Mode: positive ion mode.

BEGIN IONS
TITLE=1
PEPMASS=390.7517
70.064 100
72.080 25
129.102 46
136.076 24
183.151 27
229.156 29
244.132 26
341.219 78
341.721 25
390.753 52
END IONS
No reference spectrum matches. No formula scored well. By mass alone: 70.064 C4H8N+. Commonly read as 70.064 (proline immonium), though other structures fit. Elutes at 4.0 min.

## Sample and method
Species: Burkholderia
Instrument: impact
Time: 24 h
Extract: solid-phase extraction
Medium: LB
Strain: Burkholderia thailandensis E264
Study: Burkholderia trimethoprim LB
Keywords: Burkholderia, Trimethoprim
